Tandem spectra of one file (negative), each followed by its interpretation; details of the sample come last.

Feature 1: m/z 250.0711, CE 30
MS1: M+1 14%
(88.0400,475) = C3H6NO2- / (91.0549,67) = C7H7- (*Cc1ccccc1) / (114.0193,41) = C4H4NO3- / (115.0032,107) = C4H3O4- (*C(CC(=O)O)C(=O)O) / (132.0296,1000) = C4H6NO4- (*NC(CC(=O)O)C(=O)O) / (135.0446,45) = C8H7O2- /
(206.0814,31) / (250.0710,196) = C12H12NO5- precursor
-> [M-H]- of C12H13NO5, probably Phenylacetylaspartic acid, O=C(O)CC(NC(=O)Cc1ccccc1)C(=O)O. Class: Carboxylic acids and derivatives. Confidence 0.85. Retention time: 2.5 min.
Chance of each structure for C12H13NO5 [M-H]-: Phenylacetylaspartic acid, O=C(O)CC(NC(=O)Cc1ccccc1)C(=O)O: 85% | other: 15%

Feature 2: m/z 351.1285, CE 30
(59.0136,146) = C2H3O2- / (71.0135,90) = C3H3O2- / (75.0085,104) = C2H3O3- / (85.0291,134) = C4H5O2- / (87.0084,55) = C3H3O3- / (89.0241,70) = C3H5O3- /
(99.0083,83) = C4H3O3- / (101.0604,726) = C5H9O2- / (110.0243,94) / (113.0240,332) = C5H5O3- / (133.0291,83) = C8H5O2- / (133.0684,47) /
(136.0403,74) / (136.0762,372) / (140.0347,75) / (152.0345,57) / (154.0499,74) / (170.0451,448) /
(173.0447,115) = C7H9O5- / (183.0529,65) / (191.0557,44) = C7H11O6- / (216.1019,62) / (228.0908,43) / (229.0970,69) /
(234.1140,61) / (247.1075,130) / (249.0605,81) = C9H13O8- / (259.1076,94) / (267.0705,56) = C9H15O9- loss of C5H8O / (271.1077,207) /
(289.1180,147) / (302.1102,47) / (303.0973,48) / (307.1268,46) / (321.1078,45) / (351.1265,1000) = C14H23O10- precursor
-> C14H23O10-; most likely C14H24O10 as [M-H]-. No structure assigned. A better scan would help confirm this. Confidence 0.91. The spectrum may be mixed. Retention time: 2.5 min.

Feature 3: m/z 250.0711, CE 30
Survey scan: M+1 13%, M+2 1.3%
(71.0135,32) / (74.0245,54) = C2H4NO2- glycinate / (88.0400,583) = C3H6NO2- / (89.0433,41) / (91.0549,67) = C7H7- (*Cc1ccccc1) / (105.0189,67) = C3H5O4- /
(114.0193,38) / (115.0032,118) = C4H3O4- (*C(CC(=O)O)C(=O)O) / (132.0296,1000) = C4H6NO4- (*NC(CC(=O)O)C(=O)O) / (133.0333,112) / (135.0446,43) = C8H7O2- / (163.0394,32) /
(250.0710,131) = C12H12NO5- precursor
-> [M-H]- of C12H13NO5, probably Phenylacetylaspartic acid, O=C(O)CC(NC(=O)Cc1ccccc1)C(=O)O. Class: Carboxylic acids and derivatives. Confidence 0.84. Retention time: 2.5 min.
Chance of each structure for C12H13NO5 [M-H]-: Phenylacetylaspartic acid, O=C(O)CC(NC(=O)Cc1ccccc1)C(=O)O: 84% | other: 16%

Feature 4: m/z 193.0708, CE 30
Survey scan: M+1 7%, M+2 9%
(44.9980,83) = CHO2- / (55.0187,39) / (57.0343,40) = C3H5O- / (59.0136,301) = C2H3O2- / (69.0343,86) = C4H5O- / (71.0136,182) = C3H3O2- /
(72.9928,33) / (73.0292,416) = C3H5O2- / (81.0344,52) = C5H5O- / (83.0135,132) = C4H3O2- / (85.0292,345) = C4H5O2- / (87.0084,270) = C3H3O3- /
(89.0241,38) / (91.0549,397) / (92.0583,74) / (95.0135,42) = C5H3O2- loss of C2H10O4 / (97.0291,179) = C5H5O2- loss of C2H8O4 / (99.0084,277) = C4H3O3- loss of C3H10O3 /
(101.0240,615) = C4H5O3- loss of C3H8O3 / (113.0239,99) = C5H5O3- loss of C2H8O3 / (123.0082,36) / (125.0239,190) = C6H5O3- loss of CH8O3 / (134.0368,65) / (141.0188,181) = C6H5O4- loss of CH8O2 /
(147.0444,71) / (148.0382,48) / (148.0750,39) / (155.0344,107) / (159.0293,45) = C6H7O5- loss of CH6O / (161.0448,1000) = C6H9O5- loss of CH4O /
(162.0482,50) / (175.0605,46) = C7H11O5- loss of H2O / (178.0267,55) / (191.0548,38) / (193.0703,805) = C7H13O6- precursor
-> Likely Quebrachitol, COC1C(O)C(O)C(O)C(O)C1O or a close isomer (C7H14O6, [M-H]-). Class: Organooxygen compounds. Confidence 0.77. Retention time: 2.5 min.
Chance of each structure for C7H14O6 [M-H]-: Quebrachitol, COC1C(O)C(O)C(O)C(O)C1O: 77% | other: 23%

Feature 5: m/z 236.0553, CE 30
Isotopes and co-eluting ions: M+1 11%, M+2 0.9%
(72.0089,51) = C2H2NO2- / (91.0550,41) = C7H7- / (147.0445,211) = C9H7O2- loss of C2H3NO3 / (164.0710,1000) = C9H10NO2- loss of C2O3 / (165.0744,67)
-> Tentatively N-(carboxycarbonyl)-phenylalanine, O=C(O)C(=O)NC(Cc1ccccc1)C(=O)O (C11H11NO5, [M-H]-). Class: Carboxylic acids and derivatives. Confidence 0.70. Retention time: 2.5 min.
Chance of each structure for C11H11NO5 [M-H]-: N-(carboxycarbonyl)-phenylalanine, O=C(O)C(=O)NC(Cc1ccccc1)C(=O)O: 70% | other: 30%

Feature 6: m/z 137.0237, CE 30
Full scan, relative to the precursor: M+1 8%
(93.0342,1000) = C6H5O- loss of CO2 / (94.0374,38) / (137.0238,449) = C7H5O3- precursor
-> Tentatively Salicylic acid, O=C(O)c1ccccc1O (C7H6O3, [M-H]-). Confidence 0.52. Retention time: 2.5 min.
Chance of each structure for C7H6O3 [M-H]-: Salicylic acid, O=C(O)c1ccccc1O: 52% | 4-Hydroxybenzoic acid, O=C(O)c1ccc(O)cc1: 18% | O=C(O)C1=CC(=CO)C=C1: 5% | other: 25%

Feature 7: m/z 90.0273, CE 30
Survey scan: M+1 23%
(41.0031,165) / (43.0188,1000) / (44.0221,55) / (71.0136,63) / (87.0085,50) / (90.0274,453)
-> The ion is C3H5O3-. What was isolated is the M+1 isotope of that ion. Confidence 0.98. Retention time: 2.5 min.

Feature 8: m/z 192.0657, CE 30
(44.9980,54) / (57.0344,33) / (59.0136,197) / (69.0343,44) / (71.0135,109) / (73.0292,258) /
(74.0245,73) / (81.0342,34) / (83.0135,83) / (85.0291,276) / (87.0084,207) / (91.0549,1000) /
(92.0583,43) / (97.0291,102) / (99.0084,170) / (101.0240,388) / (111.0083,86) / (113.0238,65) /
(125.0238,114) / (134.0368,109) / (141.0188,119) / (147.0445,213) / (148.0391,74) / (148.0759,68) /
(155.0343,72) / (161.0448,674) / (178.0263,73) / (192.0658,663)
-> Precursor loses CH3NO to 147.0445. Fragments with one fitting formula: 148.0759 C9H10NO-, 125.0238 C6H5O3-, 113.0238 C5H5O3-, 111.0083 C5H3O3-, 101.0240 C4H5O3-, 99.0084 C4H3O3-, 97.0291 C5H5O2-, 91.0549 C7H7-, 87.0084 C3H3O3-, 85.0291 C4H5O2-, 83.0135 C4H3O2-, 74.0245 C2H4NO2-, 73.0292 C3H5O2-, 71.0135 C3H3O2-, 59.0136 C2H3O2-. Formula: undetermined. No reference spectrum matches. Retention time: 2.5 min.

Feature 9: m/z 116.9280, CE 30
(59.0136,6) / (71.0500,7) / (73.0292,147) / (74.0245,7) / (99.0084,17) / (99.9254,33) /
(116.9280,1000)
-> Formula: undetermined. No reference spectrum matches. Retention time: 2.6 min.

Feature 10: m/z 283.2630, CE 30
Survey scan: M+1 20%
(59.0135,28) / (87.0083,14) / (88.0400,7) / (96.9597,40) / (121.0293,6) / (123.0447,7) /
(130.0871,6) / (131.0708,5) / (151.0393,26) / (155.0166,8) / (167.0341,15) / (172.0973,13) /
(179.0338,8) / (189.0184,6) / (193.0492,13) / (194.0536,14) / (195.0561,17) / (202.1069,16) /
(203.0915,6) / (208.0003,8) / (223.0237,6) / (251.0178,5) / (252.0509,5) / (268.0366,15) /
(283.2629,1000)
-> Ion formula probably C18H35O2-. Retention time: 2.6 min.

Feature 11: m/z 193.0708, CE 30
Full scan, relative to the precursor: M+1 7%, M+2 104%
(44.9981,78) = CHO2- / (55.0187,38) / (57.0343,39) / (59.0136,274) = C2H3O2- / (69.0343,69) = C4H5O- / (71.0136,167) = C3H3O2- /
(72.9929,30) / (73.0292,386) = C3H5O2- / (81.0342,56) = C5H5O- / (83.0135,114) = C4H3O2- / (85.0292,309) = C4H5O2- / (87.0084,252) = C3H3O3- /
(89.0241,36) / (91.0549,508) / (92.0583,100) / (95.0134,37) / (97.0291,156) = C5H5O2- loss of C2H8O4 / (99.0083,237) = C4H3O3- loss of C3H10O3 /
(101.0240,580) = C4H5O3- loss of C3H8O3 / (113.0239,89) = C5H5O3- loss of C2H8O3 / (125.0239,170) = C6H5O3- loss of CH8O3 / (134.0368,420) / (141.0188,164) = C6H5O4- loss of CH8O2 / (147.0445,86) /
(148.0760,38) / (149.0602,103) / (155.0343,100) / (159.0295,45) = C6H7O5- loss of CH6O / (161.0448,1000) = C6H9O5- loss of CH4O / (162.0482,50) /
(175.0606,44) = C7H11O5- loss of H2O / (178.0264,298) / (191.0551,41) / (193.0703,890) = C7H13O6- precursor
-> Likely Quebrachitol, COC1C(O)C(O)C(O)C(O)C1O or a close isomer (C7H14O6, [M-H]-). Class: Organooxygen compounds. Confidence 0.77. Retention time: 2.6 min.
Chance of each structure for C7H14O6 [M-H]-: Quebrachitol, COC1C(O)C(O)C(O)C(O)C1O: 77% | other: 23%

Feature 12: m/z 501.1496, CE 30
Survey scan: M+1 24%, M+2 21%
(58.0295,45) = C2H4NO- / (61.9881,44) / (70.0297,36) / (91.0552,58) = C7H7- / (113.0237,94) = C5H5O3- / (120.0119,117) /
(133.0498,77) = C5H9O4- / (147.0449,68) = C9H7O2- / (164.0709,463) = C9H10NO2- / (193.0352,32) / (197.1291,37) / (206.0813,1000) = C11H12NO3- /
(207.0852,59) / (241.1185,169) = C11H17N2O4- / (242.1224,34) / (258.0376,39) / (263.1016,34) / (299.0555,57) = C16H11O6- /
(329.0657,36)
-> The ion is C24H25N2O10-. A better scan would help confirm this. Confidence 0.96. Retention time: 2.6 min.
Chance of each structure for C12H13NO5 [2M-H]-: n-carboxyacetyl-d-phenylalanine, O=C(O)CC(=O)NC(Cc1ccccc1)C(=O)O: 30% | 2-acetamido-2-benzylpropanedioic acid, CC(=O)NC(Cc1ccccc1)(C(=O)O)C(=O)O: 3% | other: 67%

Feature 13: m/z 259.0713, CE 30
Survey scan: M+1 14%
(59.0136,85) = C2H3O2- / (72.0088,65) = C2H2NO2- / (74.0244,69) = C2H4NO2- / (86.0244,456) = C3H4NO2- / (91.0550,41) = C7H7- / (92.0502,300) = C6H6N- /
(116.0501,323) = C8H6N- / (128.0712,38) / (129.0187,37) / (130.0868,56) / (142.0656,98) = C10H8N- / (143.1185,59) /
(169.0766,55) = C11H9N2- loss of C2H2O4 / (171.0921,542) = C11H11N2- loss of C2O4 / (172.0954,43) / (185.0812,34) / (200.0921,64) / (215.0817,1000) = C12H11N2O2- loss of CO2 /
(215.1271,60) / (216.0848,84) / (259.0708,153) = C13H11N2O4- precursor
-> Tentatively O=C(O)C1Cc2c([nH]c3ccccc23)C(C(=O)O)N1 (C13H12N2O4, [M-H]-). Confidence 0.63. Retention time: 2.7 min.
Chance of each structure for C13H12N2O4 [M-H]-: O=C(O)C1Cc2c([nH]c3ccccc23)C(C(=O)O)N1: 63% | other: 37%

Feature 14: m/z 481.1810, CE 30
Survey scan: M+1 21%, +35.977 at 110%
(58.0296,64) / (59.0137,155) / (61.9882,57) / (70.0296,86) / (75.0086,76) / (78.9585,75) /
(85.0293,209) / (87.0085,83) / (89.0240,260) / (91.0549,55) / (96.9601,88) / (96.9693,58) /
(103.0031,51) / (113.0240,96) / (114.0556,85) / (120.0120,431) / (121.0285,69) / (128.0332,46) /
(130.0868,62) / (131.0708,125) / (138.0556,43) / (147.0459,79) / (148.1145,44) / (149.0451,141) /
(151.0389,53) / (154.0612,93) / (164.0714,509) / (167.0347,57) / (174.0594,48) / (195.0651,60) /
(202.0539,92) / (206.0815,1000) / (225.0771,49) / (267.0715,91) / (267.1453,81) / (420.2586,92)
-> Ion formula probably C21H34ClO10-. Another ion of the same compound would help confirm this. Retention time: 2.7 min.

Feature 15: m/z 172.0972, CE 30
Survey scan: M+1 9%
(128.1076,83) = C7H14NO- loss of CO2 / (130.0868,1000) = C6H12NO2- loss of C2H2O / (131.0708,33) / (131.0902,41) / (172.0971,398) = C8H14NO3- precursor
-> [M-H]- of C8H15NO3; a weak lead is N-acetyl-l-leucine, CC(=O)NC(CC(C)C)C(=O)O or something close to it. Class: Carboxylic acids and derivatives. Confidence 0.52. Retention time: 2.7 min.
Chance of each structure for C8H15NO3 [M-H]-: N-acetyl-l-leucine, CC(=O)NC(CC(C)C)C(=O)O: 52% | N-Acetyl-allo-isoleucine, CCC(C)C(NC(C)=O)C(=O)O: 19% | other: 29%

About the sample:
Source: Medicago sativa (alfalfa silage)
Instrument: Thermo Orbitrap Exploris 120
Sample: method: negative mode; treatment: Lactiplantibacillus plantarum BX62 inoculation; material: alfalfa silage; chromatography: Reversed phase; Phenomenex Kinetex HILIC (50 x 2.1 mm, 2.6 μm); factor: BX62 inoculation
Title: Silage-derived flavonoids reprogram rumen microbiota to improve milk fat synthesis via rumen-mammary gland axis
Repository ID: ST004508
